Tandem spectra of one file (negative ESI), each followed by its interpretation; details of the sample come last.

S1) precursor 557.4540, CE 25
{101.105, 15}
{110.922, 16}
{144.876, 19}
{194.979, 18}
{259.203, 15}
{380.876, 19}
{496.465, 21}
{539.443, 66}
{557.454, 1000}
Ion formula probably C36H61O4-. RT 8.5 min.

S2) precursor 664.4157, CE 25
{125.095, 524} = C8H13O-
{168.041, 36}
{187.095, 54}
{201.111, 1000} = C10H17O4-
{255.231, 767} = C16H31O2-
{480.306, 98} = C23H47NO7P-
{605.343, 89} = C30H54O10P- (C3H9N lost)
{664.416, 372} = C33H63NO10P- (precursor)
Likely formula C33H64NO10P ([M-H]-, ion C33H63NO10P-). Class: Glycerophospholipids. Confidence 0.99. RT 8.4 min.

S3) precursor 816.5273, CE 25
{241.216, 76} = C15H29O2-
{279.231, 1000} = C18H31O2-
{283.241, 37}
{327.231, 131} = C22H31O2-
{504.306, 52}
{748.487, 68}
{766.535, 320}
Tentatively the lipid PC 36:4 (C44H80NO8P, [M+Cl]-). Confidence 0.58. RT 8.4 min.

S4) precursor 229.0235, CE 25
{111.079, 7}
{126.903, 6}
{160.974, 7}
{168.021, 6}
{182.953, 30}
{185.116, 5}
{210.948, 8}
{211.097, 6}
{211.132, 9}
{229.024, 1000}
Reads as inorganic or metal-containing ion. Confidence 0.80. RT 8.5 min.

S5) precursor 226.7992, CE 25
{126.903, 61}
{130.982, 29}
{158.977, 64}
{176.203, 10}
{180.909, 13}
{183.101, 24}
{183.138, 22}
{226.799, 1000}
Reads as inorganic or metal-containing ion. Confidence 0.80. RT 8.4 min.

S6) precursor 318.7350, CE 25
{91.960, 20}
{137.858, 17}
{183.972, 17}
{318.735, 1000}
Reads as inorganic or metal-containing ion. A better scan would help confirm this. Confidence 0.78. RT 8.5 min.

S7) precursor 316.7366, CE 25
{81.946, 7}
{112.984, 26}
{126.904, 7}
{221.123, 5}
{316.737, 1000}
Reads as inorganic or metal-containing ion. Confidence 0.65. RT 8.5 min.

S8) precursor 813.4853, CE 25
{152.994, 79}
{255.231, 362} = C16H31O2-
{279.231, 973} = C18H31O2-
{303.231, 49} = C20H31O2-
{391.223, 40}
{483.270, 37}
{745.498, 1000} = C40H74O10P- (CHNaO2 lost)
Ion formula probably C41H75NaO12P-. RT 8.3 min.

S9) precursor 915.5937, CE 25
{205.158, 234} = C14H21O-
{259.168, 43} = C17H23O2-
{277.179, 720} = C17H25O3-
{347.221, 27}
{389.231, 378} = C23H33O5-
{437.250, 90} = C24H37O7-
{479.262, 258} = C26H39O8-
{491.262, 31} = C27H39O8-
{607.398, 668} = C38H55O6-
{655.416, 94} = C39H59O8-
{697.428, 507} = C41H61O9-
{709.429, 67} = C42H61O9-
{915.594, 1000} = C56H83O10- (precursor)
[M-H]- of C56H84O10; a weak lead is CC(C)(C)c1cc(CCC(=O)OCC(CO)(COC(=O)CCc2cc(C(C)(C)C)c(O)c(C(C)(C)C)c2)COC(=O)CCc2cc(C(C)(C)C)c(O)c(C(C)(C)C)c2)cc(C(C)(C)C)c1O or something close to it. Class: Benzene and substituted derivatives. Confidence 0.53. RT 8.5 min.
Ranked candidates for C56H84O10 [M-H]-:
- CC(C)(C)c1cc(CCC(=O)OCC(CO)(COC(=O)CCc2cc(C(C)(C)C)c(O)c(C(C)(C)C)c2)COC(=O)CCc2cc(C(C)(C)C)c(O)c(C(C)(C)C)c2)cc(C(C)(C)C)c1O (37%)
- none of these (63%)

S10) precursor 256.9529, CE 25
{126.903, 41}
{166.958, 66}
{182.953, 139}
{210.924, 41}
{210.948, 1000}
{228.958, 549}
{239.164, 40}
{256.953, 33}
Reads as inorganic or metal-containing ion. Confidence 0.80. RT 8.4 min.

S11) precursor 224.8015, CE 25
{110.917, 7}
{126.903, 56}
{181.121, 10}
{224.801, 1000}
Reads as inorganic or metal-containing ion. Confidence 0.80. RT 8.5 min.

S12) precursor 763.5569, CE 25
{78.957, 86} = O3P-
{168.041, 268} = C4H11NO4P-
{253.216, 61} = C16H29O2-
{254.219, 35}
{279.231, 466} = C18H31O2-
{280.234, 374}
{303.230, 215} = C20H31O2-
{304.234, 171}
{703.536, 1000} = C38H76N2O7P- (C2H4O2 lost)
Tentatively the lipid SM 34:1;O3 (C39H79N2O7P, [M+HCOO]-). Confidence 0.63. RT 8.4 min.

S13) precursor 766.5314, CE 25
{279.231, 1000} = C18H31O2-
{504.305, 38}
{766.534, 126} = C43H77NO8P- (precursor)
Likely formula C43H78NO8P ([M-H]-, ion C43H77NO8P-). Class: Glycerophospholipids. Confidence 0.99. RT 8.4 min.
Ranked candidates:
- CCCCCC=CCC=CCCCCCCCC(=O)OCC(COP(=O)(O)OCCN(C)C)OC(=O)CCCCCCCC=CCC=CCCCCC as [M-H]- (20%)
- CCCCCC=CCC=CCCCCCCCC(=O)OCC(OC(=O)CCCCCCCC=CCC=CCCCCC)OP(=O)(O)OCC[N+](C)(C)C as [M-H]- (4%)
- none of these (76%)

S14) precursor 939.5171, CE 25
{152.994, 59}
{241.010, 168}
{269.246, 147} = C17H33O2-
{297.038, 33}
{303.231, 179} = C20H31O2-
{405.237, 144}
{567.293, 100}
{871.529, 1000} = C46H80O13P- (CHNaO2 lost)
Tentatively the lipid PI 37:4 (C46H81O13P, [M-H+HCOONa]-). Another ion of the same compound would help confirm this. Confidence 0.57. RT 8.5 min.

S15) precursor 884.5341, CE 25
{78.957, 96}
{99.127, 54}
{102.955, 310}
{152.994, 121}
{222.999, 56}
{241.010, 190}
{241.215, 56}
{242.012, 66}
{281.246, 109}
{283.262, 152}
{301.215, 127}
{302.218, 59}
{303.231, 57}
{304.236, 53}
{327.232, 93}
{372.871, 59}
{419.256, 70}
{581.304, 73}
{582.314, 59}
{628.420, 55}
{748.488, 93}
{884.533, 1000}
Ion formula C47H80O13P-; adduct and structure open. Class: Glycerophospholipids. What was isolated is the M+1 isotope of that ion. Confidence 0.94. RT 8.5 min.

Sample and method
Instrument: Thermo Q Exactive Plus Orbitrap
Preparation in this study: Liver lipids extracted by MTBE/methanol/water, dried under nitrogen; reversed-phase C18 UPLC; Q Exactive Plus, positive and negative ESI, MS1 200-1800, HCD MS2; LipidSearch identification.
Run type: pooled QC
Method: negative mode, reversed phase C18
This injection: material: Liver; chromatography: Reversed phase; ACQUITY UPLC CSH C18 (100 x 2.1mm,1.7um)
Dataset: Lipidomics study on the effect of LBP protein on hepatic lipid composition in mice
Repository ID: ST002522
